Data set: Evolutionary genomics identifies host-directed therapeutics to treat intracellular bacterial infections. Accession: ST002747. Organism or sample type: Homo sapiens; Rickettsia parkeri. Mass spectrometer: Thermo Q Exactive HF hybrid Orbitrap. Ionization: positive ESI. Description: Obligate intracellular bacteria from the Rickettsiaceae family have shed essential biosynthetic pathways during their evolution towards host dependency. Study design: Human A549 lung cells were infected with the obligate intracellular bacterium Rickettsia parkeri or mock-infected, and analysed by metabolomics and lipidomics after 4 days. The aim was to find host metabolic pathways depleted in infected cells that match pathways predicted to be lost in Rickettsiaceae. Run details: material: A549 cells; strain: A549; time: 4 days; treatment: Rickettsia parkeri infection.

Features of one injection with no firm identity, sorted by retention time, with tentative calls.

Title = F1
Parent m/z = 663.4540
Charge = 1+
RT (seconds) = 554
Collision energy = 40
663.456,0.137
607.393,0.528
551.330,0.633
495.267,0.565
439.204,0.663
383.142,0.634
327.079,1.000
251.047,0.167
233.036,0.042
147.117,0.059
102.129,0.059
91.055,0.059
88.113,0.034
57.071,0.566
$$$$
Small ions: 102.129 C6H16N+, 91.055 C7H7+, 57.071 C4H9+.

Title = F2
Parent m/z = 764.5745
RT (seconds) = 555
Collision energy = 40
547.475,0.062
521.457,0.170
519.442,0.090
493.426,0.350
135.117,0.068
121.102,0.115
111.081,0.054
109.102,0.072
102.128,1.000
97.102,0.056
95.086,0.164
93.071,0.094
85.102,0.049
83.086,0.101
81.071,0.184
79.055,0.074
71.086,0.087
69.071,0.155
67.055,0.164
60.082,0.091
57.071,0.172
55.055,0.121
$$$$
Small ions: 135.117 C10H15+, 121.102 C9H13+, 111.081 C7H11O+, 109.102 C8H13+, 102.128 C6H16N+, 97.102 C7H13+, 95.086 C7H11+, 93.071 C7H9+, 83.086 C6H11+, 81.071 C6H9+, 79.055 C6H7+, 71.086 C5H11+, 69.071 C5H9+, 67.055 C5H7+, 60.082 C3H10N+, 57.071 C4H9+, 55.055 C4H7+. The spectrum may be mixed.

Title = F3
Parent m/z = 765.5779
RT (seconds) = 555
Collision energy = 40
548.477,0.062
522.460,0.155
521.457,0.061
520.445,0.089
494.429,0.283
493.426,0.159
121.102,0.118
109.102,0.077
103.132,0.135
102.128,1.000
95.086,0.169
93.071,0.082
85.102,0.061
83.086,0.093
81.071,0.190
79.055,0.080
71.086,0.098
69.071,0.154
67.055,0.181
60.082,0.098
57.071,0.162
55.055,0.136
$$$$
Small ions: 121.102 C9H13+, 109.102 C8H13+, 102.128 C6H16N+, 95.086 C7H11+, 93.071 C7H9+, 85.102 C6H13+, 83.086 C6H11+, 81.071 C6H9+, 79.055 C6H7+, 71.086 C5H11+, 69.071 C5H9+, 67.055 C5H7+, 60.082 C3H10N+, 57.071 C4H9+, 55.055 C4H7+. The spectrum may be mixed.

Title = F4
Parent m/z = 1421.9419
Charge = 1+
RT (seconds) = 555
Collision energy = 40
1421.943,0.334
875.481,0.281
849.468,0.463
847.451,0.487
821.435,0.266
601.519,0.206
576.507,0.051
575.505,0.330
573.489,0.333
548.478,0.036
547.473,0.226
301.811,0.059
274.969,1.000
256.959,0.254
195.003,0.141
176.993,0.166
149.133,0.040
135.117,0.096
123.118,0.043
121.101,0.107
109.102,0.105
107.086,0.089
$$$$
Ion formula probably C77H140NaO17P2+. This ion alone may not settle the call. Some main peaks are unassigned, so the spectrum may be mixed.

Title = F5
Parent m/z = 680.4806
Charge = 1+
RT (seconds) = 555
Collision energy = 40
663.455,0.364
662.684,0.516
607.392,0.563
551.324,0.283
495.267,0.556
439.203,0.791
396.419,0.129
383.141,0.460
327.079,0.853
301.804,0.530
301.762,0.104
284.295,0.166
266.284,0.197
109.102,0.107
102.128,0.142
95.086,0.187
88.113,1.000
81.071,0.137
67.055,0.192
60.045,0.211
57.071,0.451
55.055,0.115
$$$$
Composition C42H67NO4P+; not identified further. This ion alone may not settle the call.

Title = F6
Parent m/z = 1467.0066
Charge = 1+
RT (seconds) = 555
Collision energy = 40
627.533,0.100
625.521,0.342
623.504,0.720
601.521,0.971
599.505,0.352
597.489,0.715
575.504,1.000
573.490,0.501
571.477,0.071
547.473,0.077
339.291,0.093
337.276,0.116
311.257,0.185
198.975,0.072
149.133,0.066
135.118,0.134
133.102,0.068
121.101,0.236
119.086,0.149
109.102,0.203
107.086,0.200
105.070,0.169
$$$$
Ion formula probably C81H146NO17P2+. Some main peaks are unassigned, so the spectrum may be mixed.

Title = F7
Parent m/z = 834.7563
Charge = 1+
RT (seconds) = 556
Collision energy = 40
88.113,1.000
71.086,0.050 (C5H11+)
$$$$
Ion formula probably C52H100NO6+. Class: Glycerolipids. Confidence 0.88.

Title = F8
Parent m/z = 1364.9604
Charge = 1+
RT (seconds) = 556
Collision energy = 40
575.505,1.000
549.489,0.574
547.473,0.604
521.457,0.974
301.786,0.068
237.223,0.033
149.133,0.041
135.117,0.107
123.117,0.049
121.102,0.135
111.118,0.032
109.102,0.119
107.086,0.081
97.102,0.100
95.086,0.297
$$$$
Ion formula probably C73H140NO17P2+. This ion alone may not settle the call. Some main peaks are unassigned, so the spectrum may be mixed.
